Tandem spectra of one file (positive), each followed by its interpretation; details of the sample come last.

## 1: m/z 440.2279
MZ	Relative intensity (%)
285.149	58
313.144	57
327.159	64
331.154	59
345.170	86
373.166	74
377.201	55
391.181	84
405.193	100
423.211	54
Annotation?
Likely formula C22H30O8 ([M+NH4]+, ion C22H34NO8+). RT = 7.6 min

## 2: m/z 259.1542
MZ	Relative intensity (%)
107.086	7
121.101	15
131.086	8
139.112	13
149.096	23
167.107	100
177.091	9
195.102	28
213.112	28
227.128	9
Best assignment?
Tentatively dimethyl 4-oxoundecanedioate, COC(=O)CCCCCCC(=O)CCC(=O)OC or a related isomer (C13H22O5, [M+H]+). (p = 0.51). RT = 7.9 min.
Peaks: m/z 107.086 C8H11+; m/z 121.101 C9H13+; m/z 131.086 C10H11+; m/z 139.112 C9H15O+; m/z 149.096 C10H13O+; m/z 167.107 C10H15O2+ (loss of C3H8O3); m/z 177.091 C11H13O2+ (loss of C2H10O3); m/z 195.102 C11H15O3+ (loss of C2H8O2); m/z 213.112 C11H17O4+ (loss of C2H6O); m/z 227.128 C12H19O4+ (loss of CH4O)
Possible structures for C13H22O5 [M+H]+ (probability): dimethyl 4-oxoundecanedioate, COC(=O)CCCCCCC(=O)CCC(=O)OC: 14%; not listed: 86%

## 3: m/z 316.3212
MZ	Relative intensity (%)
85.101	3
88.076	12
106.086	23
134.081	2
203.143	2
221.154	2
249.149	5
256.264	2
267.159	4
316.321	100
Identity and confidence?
Ion formula probably C19H42NO2+. This scan alone may not settle the call. (p = 0.90). RT = 8.1 min.
Peaks: m/z 85.101 C6H13+; m/z 256.264 C16H34NO+ (loss of C3H8O); m/z 316.321 precursor

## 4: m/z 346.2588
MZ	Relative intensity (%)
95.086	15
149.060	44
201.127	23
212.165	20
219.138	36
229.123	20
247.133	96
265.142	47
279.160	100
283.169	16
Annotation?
Ion formula probably C18H36NO5+. Some main peaks are unassigned, so the spectrum may be mixed. RT = 8.4 min

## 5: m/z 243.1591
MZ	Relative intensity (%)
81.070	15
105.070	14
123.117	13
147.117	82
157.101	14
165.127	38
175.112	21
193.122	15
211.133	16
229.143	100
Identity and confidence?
Tentatively the lipid FA 12:2;O2 methyl ester (C13H22O4, [M+H]+). (p = 0.55). RT = 8.5 min.
Peaks: m/z 81.070 C6H9+; m/z 105.070 C8H9+; m/z 123.117 C9H15+; m/z 147.117 C11H15+ (loss of C2H8O4); m/z 157.101 C12H13+ (loss of CH10O4); m/z 165.127 C11H17O+ (loss of C2H6O3); m/z 175.112 C12H15O+ (loss of CH8O3); m/z 193.122 C12H17O2+ (loss of CH6O2); m/z 211.133 C12H19O3+ (loss of CH4O); m/z 229.143 C12H21O4+ (loss of CH2)

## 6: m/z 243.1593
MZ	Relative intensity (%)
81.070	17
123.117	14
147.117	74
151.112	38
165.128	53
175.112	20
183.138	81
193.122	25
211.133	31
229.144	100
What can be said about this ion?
Tentatively the lipid FA 12:2;O2 methyl ester (C13H22O4, [M+H]+). (p = 0.53). RT = 8.6 min.
Peaks: m/z 81.070 C6H9+; m/z 123.117 C9H15+; m/z 147.117 C11H15+ (loss of C2H8O4); m/z 151.112 C10H15O+ (loss of C3H8O3); m/z 165.128 C11H17O+ (loss of C2H6O3); m/z 175.112 C12H15O+ (loss of CH8O3); m/z 183.138 C11H19O2+ (loss of C2H4O2); m/z 193.122 C12H17O2+ (loss of CH6O2); m/z 211.133 C12H19O3+ (loss of CH4O); m/z 229.144 C12H21O4+ (loss of CH2)

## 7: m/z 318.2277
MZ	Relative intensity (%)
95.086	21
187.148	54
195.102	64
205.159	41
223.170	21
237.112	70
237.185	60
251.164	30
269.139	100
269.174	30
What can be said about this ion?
Likely formula C16H28O5 ([M+NH4]+, ion C16H32NO5+). (p = 0.96). RT = 8.6 min.
Peaks: m/z 95.086 C7H11+; m/z 187.148 C14H19+; m/z 205.159 C14H21O+; m/z 223.170 C14H23O2+ (loss of C2H9NO3); m/z 237.185 C15H25O2+ (loss of CH7NO3); m/z 251.164 C15H23O3+ (loss of CH9NO2); m/z 269.174 C15H25O4+ (loss of CH7NO)

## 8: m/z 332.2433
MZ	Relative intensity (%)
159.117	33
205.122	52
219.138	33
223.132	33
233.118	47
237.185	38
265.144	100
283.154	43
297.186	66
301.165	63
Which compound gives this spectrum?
Ion formula probably C17H34NO5+. (p = 0.53). RT = 8.6 min.
Peaks: m/z 159.117 C12H15+; m/z 219.138 C14H19O2+; m/z 237.185 C15H25O2+ (loss of C2H9NO3)

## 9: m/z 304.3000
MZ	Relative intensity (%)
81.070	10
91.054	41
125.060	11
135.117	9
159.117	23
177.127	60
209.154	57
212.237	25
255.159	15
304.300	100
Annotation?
Ion formula C21H38N+; adduct and structure open. RT = 8.7 min

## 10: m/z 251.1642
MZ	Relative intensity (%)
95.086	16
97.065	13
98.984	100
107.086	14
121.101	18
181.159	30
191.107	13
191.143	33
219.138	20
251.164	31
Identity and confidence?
Likely formula C15H22O3 ([M+H]+, ion C15H23O3+). (p = 0.86). RT = 8.8 min.
Peaks: m/z 95.086 C7H11+; m/z 97.065 C6H9O+; m/z 107.086 C8H11+; m/z 121.101 C9H13+; m/z 181.159 C12H21O+ (loss of C3H2O2); m/z 191.107 C12H15O2+ (loss of C3H8O); m/z 191.143 C13H19O+ (loss of C2H4O2); m/z 219.138 C14H19O2+ (loss of CH4O); m/z 251.164 precursor

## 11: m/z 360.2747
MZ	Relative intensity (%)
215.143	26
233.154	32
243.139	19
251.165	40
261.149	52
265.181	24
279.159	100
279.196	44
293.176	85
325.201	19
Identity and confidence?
Likely formula C19H34O5 ([M+NH4]+, ion C19H38NO5+). Some main peaks are unassigned, so the spectrum may be mixed. RT = 8.9 min

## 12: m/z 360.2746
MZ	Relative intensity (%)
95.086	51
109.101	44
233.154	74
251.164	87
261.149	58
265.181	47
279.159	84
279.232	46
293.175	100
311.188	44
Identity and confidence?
Likely formula C19H34O5 ([M+NH4]+, ion C19H38NO5+). (p = 0.71). RT = 9.1 min.
Peaks: m/z 95.086 C7H11+; m/z 109.101 C8H13+; m/z 265.181 C16H25O3+ (loss of C3H13NO2); m/z 279.232 C18H31O2+ (loss of CH7NO3)

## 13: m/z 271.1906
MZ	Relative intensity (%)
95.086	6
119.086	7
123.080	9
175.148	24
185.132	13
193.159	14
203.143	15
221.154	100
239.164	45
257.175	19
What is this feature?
Tentatively the lipid FA 14:2;O2 methyl ester (C15H26O4, [M+H]+). (p = 0.53). RT = 9.2 min.
Peaks: m/z 95.086 C7H11+; m/z 119.086 C9H11+; m/z 123.080 C8H11O+; m/z 175.148 C13H19+ (loss of C2H8O4); m/z 185.132 C14H17+ (loss of CH10O4); m/z 193.159 C13H21O+ (loss of C2H6O3); m/z 203.143 C14H19O+ (loss of CH8O3); m/z 221.154 C14H21O2+ (loss of CH6O2); m/z 239.164 C14H23O3+ (loss of CH4O); m/z 257.175 C14H25O4+ (loss of CH2)

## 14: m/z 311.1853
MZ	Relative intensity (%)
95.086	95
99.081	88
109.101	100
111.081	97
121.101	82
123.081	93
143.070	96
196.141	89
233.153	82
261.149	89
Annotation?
Likely formula C17H26O5 ([M+H]+, ion C17H27O5+). (p = 0.78). RT = 9.3 min.
Peaks: m/z 95.086 C7H11+; m/z 99.081 C6H11O+; m/z 109.101 C8H13+; m/z 111.081 C7H11O+; m/z 121.101 C9H13+; m/z 123.081 C8H11O+; m/z 143.070 C7H11O3+; m/z 233.153 C15H21O2+ (loss of C2H6O3); m/z 261.149 C16H21O3+ (loss of CH6O2)

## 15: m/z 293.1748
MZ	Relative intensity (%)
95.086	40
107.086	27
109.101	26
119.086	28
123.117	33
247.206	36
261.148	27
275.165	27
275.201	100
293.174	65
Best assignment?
Ion formula C17H25O4+; adduct and structure open. (p = 0.98). RT = 9.5 min.
Peaks: m/z 95.086 C7H11+; m/z 107.086 C8H11+; m/z 109.101 C8H13+; m/z 119.086 C9H11+; m/z 123.117 C9H15+; m/z 261.148 C16H21O3+ (loss of CH4O); m/z 275.165 C17H23O3+ (loss of H2O); m/z 293.174 precursor

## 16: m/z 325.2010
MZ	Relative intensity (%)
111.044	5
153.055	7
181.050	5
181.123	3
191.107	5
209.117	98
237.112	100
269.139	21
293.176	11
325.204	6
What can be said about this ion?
Ion formula probably C18H29O5+. (p = 0.84). RT = 9.6 min.
Peaks: m/z 111.044 C6H7O2+; m/z 153.055 C8H9O3+; m/z 181.050 C9H9O4+; m/z 191.107 C12H15O2+; m/z 209.117 C12H17O3+; m/z 237.112 C13H17O4+ (loss of C5H12O); m/z 269.139 C14H21O5+ (loss of C4H8); m/z 293.176 C17H25O4+ (loss of CH4O); m/z 325.204 precursor

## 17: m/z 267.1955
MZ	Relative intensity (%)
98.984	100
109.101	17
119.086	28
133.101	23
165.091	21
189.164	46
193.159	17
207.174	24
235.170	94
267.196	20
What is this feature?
Ion formula C16H27O3+; adduct and structure open. (p = 0.99). RT = 9.8 min.
Peaks: m/z 109.101 C8H13+; m/z 119.086 C9H11+; m/z 133.101 C10H13+; m/z 165.091 C10H13O2+; m/z 189.164 C14H21+ (loss of C2H6O3); m/z 193.159 C13H21O+ (loss of C3H6O2); m/z 207.174 C14H23O+ (loss of C2H4O2); m/z 235.170 C15H23O2+ (loss of CH4O); m/z 267.196 precursor

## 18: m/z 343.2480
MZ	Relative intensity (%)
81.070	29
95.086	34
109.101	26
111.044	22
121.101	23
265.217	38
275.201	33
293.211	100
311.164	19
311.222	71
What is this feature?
Likely formula C19H34O5 ([M+H]+, ion C19H35O5+). (p = 0.85). RT = 9.9 min.
Peaks: m/z 81.070 C6H9+; m/z 95.086 C7H11+; m/z 109.101 C8H13+; m/z 111.044 C6H7O2+; m/z 121.101 C9H13+; m/z 265.217 C17H29O2+ (loss of C2H6O3); m/z 275.201 C18H27O2+ (loss of CH8O3); m/z 293.211 C18H29O3+ (loss of CH6O2); m/z 311.222 C18H31O4+ (loss of CH4O)

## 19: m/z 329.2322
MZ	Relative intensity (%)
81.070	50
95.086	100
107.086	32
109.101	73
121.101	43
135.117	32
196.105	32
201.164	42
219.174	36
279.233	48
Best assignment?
Ion formula probably C18H33O5+. (p = 0.81). RT = 9.9 min.
Peaks: m/z 81.070 C6H9+; m/z 95.086 C7H11+; m/z 107.086 C8H11+; m/z 109.101 C8H13+; m/z 121.101 C9H13+; m/z 135.117 C10H15+; m/z 201.164 C15H21+; m/z 219.174 C15H23O+

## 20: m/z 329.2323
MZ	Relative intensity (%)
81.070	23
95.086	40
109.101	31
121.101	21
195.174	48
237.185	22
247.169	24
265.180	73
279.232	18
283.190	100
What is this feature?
Likely formula C18H32O5 ([M+H]+, ion C18H33O5+). (p = 0.87). RT = 10.0 min.
Peaks: m/z 81.070 C6H9+; m/z 95.086 C7H11+; m/z 109.101 C8H13+; m/z 121.101 C9H13+; m/z 195.174 C13H23O+; m/z 237.185 C15H25O2+ (loss of C3H8O3); m/z 247.169 C16H23O2+ (loss of C2H10O3); m/z 265.180 C16H25O3+ (loss of C2H8O2); m/z 283.190 C16H27O4+ (loss of C2H6O)

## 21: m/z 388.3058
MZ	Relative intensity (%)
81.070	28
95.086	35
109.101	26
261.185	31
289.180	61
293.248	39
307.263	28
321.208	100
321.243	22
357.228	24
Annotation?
Likely formula C21H38O5 ([M+NH4]+, ion C21H42NO5+). (p = 0.99). RT = 10.0 min.
Peaks: m/z 81.070 C6H9+; m/z 95.086 C7H11+; m/z 109.101 C8H13+; m/z 293.248 C19H33O2+ (loss of C2H9NO3); m/z 307.263 C20H35O2+ (loss of CH7NO3); m/z 321.243 C20H33O3+ (loss of CH9NO2)

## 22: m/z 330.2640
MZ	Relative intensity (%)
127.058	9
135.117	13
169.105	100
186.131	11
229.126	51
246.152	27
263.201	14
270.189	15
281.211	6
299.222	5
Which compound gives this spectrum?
Ion formula probably C18H36NO4+. Some main peaks are unassigned, so the spectrum may be mixed. RT = 10.1 min

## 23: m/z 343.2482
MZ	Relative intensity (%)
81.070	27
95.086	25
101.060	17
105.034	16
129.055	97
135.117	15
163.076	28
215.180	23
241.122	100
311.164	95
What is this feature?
Likely formula C19H34O5 ([M+H]+, ion C19H35O5+). This scan alone may not settle the call. (p = 0.78). RT = 10.1 min.
Peaks: m/z 81.070 C6H9+; m/z 95.086 C7H11+; m/z 101.060 C5H9O2+; m/z 105.034 C7H5O+; m/z 129.055 C6H9O3+; m/z 135.117 C10H15+; m/z 163.076 C10H11O2+; m/z 215.180 C16H23+

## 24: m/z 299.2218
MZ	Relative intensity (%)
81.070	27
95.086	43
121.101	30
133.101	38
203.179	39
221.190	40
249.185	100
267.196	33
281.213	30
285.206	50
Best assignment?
Tentatively the lipid FA 16:2;O2 methyl ester (C17H30O4, [M+H]+). (p = 0.54). RT = 10.1 min.
Peaks: m/z 81.070 C6H9+; m/z 95.086 C7H11+; m/z 121.101 C9H13+; m/z 133.101 C10H13+; m/z 203.179 C15H23+ (loss of C2H8O4); m/z 221.190 C15H25O+ (loss of C2H6O3); m/z 249.185 C16H25O2+ (loss of CH6O2); m/z 267.196 C16H27O3+ (loss of CH4O); m/z 285.206 C16H29O4+ (loss of CH2)

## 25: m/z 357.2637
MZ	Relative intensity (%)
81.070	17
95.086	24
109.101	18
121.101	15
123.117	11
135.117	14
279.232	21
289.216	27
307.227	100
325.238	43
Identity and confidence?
Likely formula C20H36O5 ([M+H]+, ion C20H37O5+). (p = 0.87). RT = 10.1 min.
Peaks: m/z 81.070 C6H9+; m/z 95.086 C7H11+; m/z 109.101 C8H13+; m/z 121.101 C9H13+; m/z 123.117 C9H15+; m/z 135.117 C10H15+; m/z 279.232 C18H31O2+ (loss of C2H6O3); m/z 289.216 C19H29O2+ (loss of CH8O3); m/z 307.227 C19H31O3+ (loss of CH6O2); m/z 325.238 C19H33O4+ (loss of CH4O)

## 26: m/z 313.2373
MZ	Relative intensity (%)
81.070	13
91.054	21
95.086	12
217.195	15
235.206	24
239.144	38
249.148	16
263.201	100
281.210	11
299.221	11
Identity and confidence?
Tentatively the lipid FA 17:2;O2 methyl ester (C18H32O4, [M+H]+). (p = 0.53). RT = 10.2 min.
Peaks: m/z 81.070 C6H9+; m/z 91.054 C7H7+; m/z 95.086 C7H11+; m/z 217.195 C16H25+ (loss of C2H8O4); m/z 235.206 C16H27O+ (loss of C2H6O3); m/z 263.201 C17H27O2+ (loss of CH6O2); m/z 299.221 C17H31O4+ (loss of CH2)

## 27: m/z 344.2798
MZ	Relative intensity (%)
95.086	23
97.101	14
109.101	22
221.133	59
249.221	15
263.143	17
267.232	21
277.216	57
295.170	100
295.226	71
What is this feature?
Likely formula C19H34O4 ([M+NH4]+, ion C19H38NO4+). (p = 0.99). RT = 10.2 min.
Peaks: m/z 95.086 C7H11+; m/z 97.101 C7H13+; m/z 109.101 C8H13+; m/z 249.221 C17H29O+ (loss of C2H9NO3); m/z 267.232 C17H31O2+ (loss of C2H7NO2); m/z 277.216 C18H29O2+ (loss of CH9NO2); m/z 295.226 C18H31O3+ (loss of CH7NO)

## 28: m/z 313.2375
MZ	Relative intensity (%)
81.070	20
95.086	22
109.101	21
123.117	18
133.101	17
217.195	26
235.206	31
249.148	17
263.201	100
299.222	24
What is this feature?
Tentatively the lipid FA 17:2;O2 methyl ester (C18H32O4, [M+H]+). (p = 0.53). RT = 10.3 min.
Peaks: m/z 81.070 C6H9+; m/z 95.086 C7H11+; m/z 109.101 C8H13+; m/z 123.117 C9H15+; m/z 133.101 C10H13+; m/z 217.195 C16H25+ (loss of C2H8O4); m/z 235.206 C16H27O+ (loss of C2H6O3); m/z 263.201 C17H27O2+ (loss of CH6O2); m/z 299.222 C17H31O4+ (loss of CH2)

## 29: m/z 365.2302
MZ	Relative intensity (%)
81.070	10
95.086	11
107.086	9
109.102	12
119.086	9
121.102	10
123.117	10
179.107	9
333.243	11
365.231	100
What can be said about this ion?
Ion formula probably C19H34NaO5+. Another ion of the same compound would help confirm this. (p = 0.61). RT = 10.3 min.
Peaks: m/z 81.070 C6H9+; m/z 95.086 C7H11+; m/z 107.086 C8H11+; m/z 109.102 C8H13+; m/z 119.086 C9H11+; m/z 121.102 C9H13+; m/z 123.117 C9H15+; m/z 179.107 C11H15O2+; m/z 365.231 precursor

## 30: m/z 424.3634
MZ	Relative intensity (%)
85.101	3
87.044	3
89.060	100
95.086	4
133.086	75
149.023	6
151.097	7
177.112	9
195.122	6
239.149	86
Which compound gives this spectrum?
[M+NH4]+ of C22H46O6; probably Laureth-5, CCCCCCCCCCCCOCCOCCOCCOCCOCCO or a near isomer. Class: Organooxygen compounds. (p = 0.78). RT = 10.5 min.
Peaks: m/z 151.097 C6H15O4+; m/z 195.122 C8H19O5+; m/z 239.149 C10H23O6+
Possible structures for C22H46O6 [M+NH4]+ (probability): Laureth-5, CCCCCCCCCCCCOCCOCCOCCOCCOCCO: 78%; not listed: 22%

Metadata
Source given for the study: environmental samples
Study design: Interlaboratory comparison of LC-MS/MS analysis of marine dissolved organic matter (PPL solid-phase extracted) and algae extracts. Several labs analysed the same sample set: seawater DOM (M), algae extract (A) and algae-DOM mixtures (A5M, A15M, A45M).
Method: laboratory 1
Material: algae extract 5% in marine DOM
Extract: PPL solid-phase extraction
Project: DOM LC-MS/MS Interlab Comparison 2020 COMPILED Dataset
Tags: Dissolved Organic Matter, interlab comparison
